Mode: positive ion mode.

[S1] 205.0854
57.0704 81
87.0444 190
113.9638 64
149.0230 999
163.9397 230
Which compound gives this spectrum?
[M+H-H2O]+ of C12H14O4; probably Monobutyl phthalate, CCCCOC(=O)c1ccccc1C(=O)O or a near isomer. A better scan would help confirm this. Confidence 0.74. RT 323 s.
Possible structures for C12H14O4 [M+H-H2O]+ (probability): Monobutyl phthalate, CCCCOC(=O)c1ccccc1C(=O)O 0.41; Diethyl phthalate, CCOC(=O)c1ccccc1C(=O)OCC 0.04; other 0.55
Fragment ions: 149.0230 C8H5O3+ (loss of C4H8); 87.0444 C4H7O2+; 57.0704 C4H9+

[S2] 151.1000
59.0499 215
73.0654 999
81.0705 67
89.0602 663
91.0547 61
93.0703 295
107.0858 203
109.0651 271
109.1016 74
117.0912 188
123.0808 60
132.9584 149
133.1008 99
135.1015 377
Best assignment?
Fragments with one fitting formula: 109.1016 C8H13+, 107.0858 C8H11+, 93.0703 C7H9+, 91.0547 C7H7+, 81.0705 C6H9+. RT 324 s.

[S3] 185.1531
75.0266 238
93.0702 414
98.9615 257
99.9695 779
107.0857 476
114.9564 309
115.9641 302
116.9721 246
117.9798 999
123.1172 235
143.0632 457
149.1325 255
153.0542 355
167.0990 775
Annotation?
Likely formula C11H20O2 ([M+H]+, ion C11H21O2+). Some main peaks are unassigned, so the spectrum may be mixed. RT 324 s.

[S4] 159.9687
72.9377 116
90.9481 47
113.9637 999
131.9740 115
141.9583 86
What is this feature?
Reads as inorganic or metal-containing ion. Confidence 0.80. RT 325 s.

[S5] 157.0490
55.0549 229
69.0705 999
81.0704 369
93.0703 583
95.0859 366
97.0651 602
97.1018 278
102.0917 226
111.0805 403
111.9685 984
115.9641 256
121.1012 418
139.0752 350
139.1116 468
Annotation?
Ion formula probably C7H9O4+. This ion alone may not settle the call. Some main peaks are unassigned, so the spectrum may be mixed. RT 325 s.

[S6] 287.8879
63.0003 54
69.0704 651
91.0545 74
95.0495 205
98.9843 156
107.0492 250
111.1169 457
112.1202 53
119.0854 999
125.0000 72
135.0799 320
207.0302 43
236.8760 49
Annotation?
Fragments with one fitting formula: 69.0704 C5H9+. RT 325 s.

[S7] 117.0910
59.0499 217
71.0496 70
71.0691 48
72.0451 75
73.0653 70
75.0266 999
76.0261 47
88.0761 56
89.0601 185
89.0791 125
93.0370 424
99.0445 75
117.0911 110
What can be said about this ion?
Likely formula C6H12O2 ([M+H]+, ion C6H13O2+). Some main peaks are unassigned, so the spectrum may be mixed. RT 326 s.

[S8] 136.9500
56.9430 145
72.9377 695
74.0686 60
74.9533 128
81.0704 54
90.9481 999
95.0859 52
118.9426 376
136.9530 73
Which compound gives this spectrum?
Reads as inorganic or metal-containing ion. Confidence 0.80. RT 327 s.

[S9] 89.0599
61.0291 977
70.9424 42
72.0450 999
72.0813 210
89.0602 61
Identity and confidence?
Ion formula probably C4H9O2+. A better scan would help confirm this. Some main peaks are unassigned, so the spectrum may be mixed. RT 327 s.

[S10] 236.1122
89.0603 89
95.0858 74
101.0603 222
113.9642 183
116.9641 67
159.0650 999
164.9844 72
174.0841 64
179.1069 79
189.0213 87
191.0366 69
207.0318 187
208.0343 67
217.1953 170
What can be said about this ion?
Tentatively triacetin, CC(=O)OCC(COC(C)=O)OC(C)=O (C9H14O6, [M+NH4]+). Confidence 0.56. RT 329 s.
Possible structures for C9H14O6 [M+NH4]+ (probability): triacetin, CC(=O)OCC(COC(C)=O)OC(C)=O 0.56; 1,1-diacetyloxypropan-2-yl acetate, CC(=O)OC(C)C(OC(C)=O)OC(C)=O 0.08; other 0.36
Fragment ions: 159.0650 C7H11O4+ (loss of C2H7NO2); 101.0603 C5H9O2+; 95.0858 C7H11+; 89.0603 C4H9O2+

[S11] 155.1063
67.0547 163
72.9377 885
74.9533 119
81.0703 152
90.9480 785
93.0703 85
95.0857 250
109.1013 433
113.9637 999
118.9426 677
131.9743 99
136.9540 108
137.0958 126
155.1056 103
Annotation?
Likely formula C9H14O2 ([M+H]+, ion C9H15O2+). Some main peaks are unassigned, so the spectrum may be mixed. RT 331 s.

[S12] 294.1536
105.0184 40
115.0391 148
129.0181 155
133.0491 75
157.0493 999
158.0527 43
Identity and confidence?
[M+NH4]+ of C12H20O7, probably Triethyl citrate, CCOC(=O)CC(O)(CC(=O)OCC)C(=O)OCC. Likely class: Carboxylic acids and derivatives. Confidence 0.88. RT 331 s.
Possible structures for C12H20O7 [M+NH4]+ (probability): Triethyl citrate, CCOC(=O)CC(O)(CC(=O)OCC)C(=O)OCC 0.88; other 0.12
Fragment ions: 157.0493 C7H9O4+; 133.0491 C5H9O4+; 129.0181 C5H5O4+; 115.0391 C5H7O3+; 105.0184 C3H5O4+

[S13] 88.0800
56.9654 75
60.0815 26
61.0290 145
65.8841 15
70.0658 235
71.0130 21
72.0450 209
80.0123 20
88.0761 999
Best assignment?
Unassigned. RT 332 s.

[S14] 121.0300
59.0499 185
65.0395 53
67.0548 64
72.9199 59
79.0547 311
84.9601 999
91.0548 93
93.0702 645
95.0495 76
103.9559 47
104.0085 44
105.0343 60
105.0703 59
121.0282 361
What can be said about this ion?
Ion formula probably C7H5O2+. Some main peaks are unassigned, so the spectrum may be mixed. RT 333 s.

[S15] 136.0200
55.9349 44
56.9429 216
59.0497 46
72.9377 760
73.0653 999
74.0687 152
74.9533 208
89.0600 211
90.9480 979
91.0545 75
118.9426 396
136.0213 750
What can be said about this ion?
Not annotated. RT 335 s.

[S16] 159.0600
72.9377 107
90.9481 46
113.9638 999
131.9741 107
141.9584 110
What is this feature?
Reads as inorganic or metal-containing ion. Confidence 0.80. RT 336 s.

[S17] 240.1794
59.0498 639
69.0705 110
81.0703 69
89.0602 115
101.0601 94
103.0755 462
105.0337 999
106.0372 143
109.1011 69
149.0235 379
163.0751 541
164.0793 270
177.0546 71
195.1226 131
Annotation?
Composition C10H26NO5+; not identified further. RT 336 s.

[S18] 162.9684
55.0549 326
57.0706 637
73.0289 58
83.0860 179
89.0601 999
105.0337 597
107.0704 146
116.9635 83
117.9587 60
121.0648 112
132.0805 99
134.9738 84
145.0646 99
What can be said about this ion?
Unknown. RT 337 s.

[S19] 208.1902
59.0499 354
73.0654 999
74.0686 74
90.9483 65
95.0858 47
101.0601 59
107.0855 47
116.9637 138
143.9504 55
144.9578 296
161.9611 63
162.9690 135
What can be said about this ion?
Likely formula C10H22O3 ([M+NH4]+, ion C10H26NO3+). A better scan would help confirm this. Confidence 0.77. RT 338 s.
Fragment ions: 107.0855 C8H11+; 101.0601 C5H9O2+; 95.0858 C7H11+; 73.0654 C4H9O+; 59.0499 C3H7O+

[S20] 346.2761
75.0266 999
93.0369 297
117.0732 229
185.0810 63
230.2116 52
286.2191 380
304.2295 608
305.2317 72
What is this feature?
Precursor loses C3H6 to 304.2295. Tentative formulas, best first: C19H40NO2S+ (score 0.24, explains 73%). RT 339 s.

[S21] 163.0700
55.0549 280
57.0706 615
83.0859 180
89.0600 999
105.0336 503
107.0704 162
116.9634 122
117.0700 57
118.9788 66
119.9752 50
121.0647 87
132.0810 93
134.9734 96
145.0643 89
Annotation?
Fragments with one fitting formula: 107.0704 C4H11O3+, 89.0600 C4H9O2+. Often a marker: 89.0600 (polyethylene glycol unit); isomers are possible. RT 339 s.

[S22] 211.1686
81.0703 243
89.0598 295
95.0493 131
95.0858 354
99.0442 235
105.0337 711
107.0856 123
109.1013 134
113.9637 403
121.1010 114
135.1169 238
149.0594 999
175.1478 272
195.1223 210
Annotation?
Likely formula C13H22O2 ([M+H]+, ion C13H23O2+). RT 340 s.

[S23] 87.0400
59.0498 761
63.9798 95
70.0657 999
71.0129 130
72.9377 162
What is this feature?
Unknown. RT 340 s.

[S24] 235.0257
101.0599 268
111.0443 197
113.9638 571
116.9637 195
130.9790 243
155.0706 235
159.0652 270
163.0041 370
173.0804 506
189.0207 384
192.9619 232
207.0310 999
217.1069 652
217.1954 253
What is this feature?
Likely iron adduct ion: FeC7H15O5+. Confidence 0.90. RT 342 s.

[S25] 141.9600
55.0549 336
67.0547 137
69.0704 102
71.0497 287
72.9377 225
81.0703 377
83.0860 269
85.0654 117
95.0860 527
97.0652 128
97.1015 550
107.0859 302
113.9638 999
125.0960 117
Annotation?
Unassigned. RT 343 s.

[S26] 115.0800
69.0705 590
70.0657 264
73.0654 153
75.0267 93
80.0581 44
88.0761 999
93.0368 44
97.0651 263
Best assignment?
No annotation. RT 343 s.

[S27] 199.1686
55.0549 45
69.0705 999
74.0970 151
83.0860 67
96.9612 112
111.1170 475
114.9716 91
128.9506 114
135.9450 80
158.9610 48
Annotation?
Likely formula C12H22O2 ([M+H]+, ion C12H23O2+). Confidence 0.89. RT 344 s.
Fragment ions: 111.1170 C8H15+ (loss of C4H8O2); 83.0860 C6H11+; 69.0705 C5H9+; 55.0549 C4H7+

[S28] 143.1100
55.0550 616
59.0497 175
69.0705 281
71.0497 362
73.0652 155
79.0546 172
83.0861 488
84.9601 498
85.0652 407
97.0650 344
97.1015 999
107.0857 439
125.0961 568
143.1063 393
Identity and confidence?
Not annotated. RT 344 s.

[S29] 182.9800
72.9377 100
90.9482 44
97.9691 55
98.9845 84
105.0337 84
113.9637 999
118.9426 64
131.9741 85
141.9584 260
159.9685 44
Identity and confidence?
Reads as inorganic or metal-containing ion. Confidence 0.80. RT 344 s.

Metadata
The study covers: Bacteria, Fungi
Mass spectrometer: Q Exactive Plus
Preparation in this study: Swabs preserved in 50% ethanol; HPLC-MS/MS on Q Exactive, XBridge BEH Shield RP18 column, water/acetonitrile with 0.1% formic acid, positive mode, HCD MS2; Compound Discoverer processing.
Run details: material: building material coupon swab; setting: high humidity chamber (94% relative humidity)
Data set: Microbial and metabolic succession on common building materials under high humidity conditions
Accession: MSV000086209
